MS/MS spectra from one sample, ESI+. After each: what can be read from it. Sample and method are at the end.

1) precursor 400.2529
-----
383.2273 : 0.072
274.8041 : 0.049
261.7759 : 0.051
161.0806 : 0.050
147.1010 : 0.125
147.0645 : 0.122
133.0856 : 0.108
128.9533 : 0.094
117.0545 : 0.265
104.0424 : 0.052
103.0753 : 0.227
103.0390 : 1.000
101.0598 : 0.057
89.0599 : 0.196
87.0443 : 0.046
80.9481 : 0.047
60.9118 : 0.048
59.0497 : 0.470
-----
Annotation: Fragments: 117.0545 C5H9O3+, 103.0753 C5H11O2+, 103.0390 C4H7O3+, 59.0497 C3H7O+. Tentatively CCOC(=O)COCCOCCOCCOCCOCCOCCOC or a related isomer (C17H34O9, [M+NH4]+). Class: Carboxylic acids and derivatives. Retention 172 s.
Ranked candidates for C17H34O9 [M+NH4]+: 0.14 CCOCCOCCOCCOCCOCCOCCOCC(=O)OC; 0.12 CCOC(=O)COCCOCCOCCOCCOCCOCCOC; 0.74 something else

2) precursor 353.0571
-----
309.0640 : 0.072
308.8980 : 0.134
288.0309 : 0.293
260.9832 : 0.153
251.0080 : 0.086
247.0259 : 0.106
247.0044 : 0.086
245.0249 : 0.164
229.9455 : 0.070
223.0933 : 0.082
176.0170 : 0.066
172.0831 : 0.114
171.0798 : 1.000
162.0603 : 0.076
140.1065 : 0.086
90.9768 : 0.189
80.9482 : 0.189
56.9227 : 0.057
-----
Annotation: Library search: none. No confident formula. Small ions: 171.0798 C12H11O+, 140.1065 C8H14NO+. Retention 237 s.

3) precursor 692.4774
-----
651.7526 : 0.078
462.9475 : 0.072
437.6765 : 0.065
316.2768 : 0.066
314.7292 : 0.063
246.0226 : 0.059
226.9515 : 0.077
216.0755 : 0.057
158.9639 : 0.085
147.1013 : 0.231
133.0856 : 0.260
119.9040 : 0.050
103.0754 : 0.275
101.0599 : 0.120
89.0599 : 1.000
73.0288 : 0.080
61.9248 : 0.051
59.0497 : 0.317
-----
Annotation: Assigned ions: 89.0599 C4H9O2+, 59.0497 C3H7O+. C32H70NO14+; most likely C32H66O14 as [M+NH4]+. No structure assigned. Class: Organooxygen compounds. Retention 215 s.

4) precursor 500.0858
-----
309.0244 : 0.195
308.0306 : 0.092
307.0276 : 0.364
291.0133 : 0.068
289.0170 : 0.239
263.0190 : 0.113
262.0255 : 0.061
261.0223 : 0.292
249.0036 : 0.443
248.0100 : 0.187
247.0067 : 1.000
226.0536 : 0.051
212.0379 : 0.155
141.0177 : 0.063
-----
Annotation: Assigned ions: 307.0276 C16H13Cl2O2+, 289.0170 C16H11Cl2O+, 261.0223 C15H11Cl2+, 247.0067 C14H9Cl2+. C22H24Cl2NO8+; most likely C22H20Cl2O8 as [M+NH4]+. No structure assigned. Retention 249 s.

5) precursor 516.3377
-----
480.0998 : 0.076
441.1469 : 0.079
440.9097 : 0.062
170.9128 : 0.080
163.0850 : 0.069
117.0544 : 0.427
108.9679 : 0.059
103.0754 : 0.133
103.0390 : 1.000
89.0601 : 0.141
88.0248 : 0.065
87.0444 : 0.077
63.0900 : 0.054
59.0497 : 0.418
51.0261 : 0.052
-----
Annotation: Assigned ions: 117.0544 C5H9O3+, 103.0754 C5H11O2+, 103.0390 C4H7O3+, 89.0601 C4H9O2+, 87.0444 C4H7O2+, 59.0497 C3H7O+. C23H50NO11+; most likely C23H46O11 as [M+NH4]+. No structure assigned. Class: Carboxylic acids and derivatives. Retention 203 s.
Ranked candidates for C23H46O11 [M+NH4]+: 0.33 COCCOCCOCCOCCOCCOCCOCCOCCOCC(=O)OC(C)(C)C; 0.13 CCCCOCCOCCOCCOCCOCCOCCOCCOCCOCC(=O)OC; 0.54 something else

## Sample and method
Organism: Homo sapiens
Instrument: Q Exactive
Sample metadata: material: blood plasma
Dataset: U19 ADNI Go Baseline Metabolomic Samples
Tags: plasma
Repository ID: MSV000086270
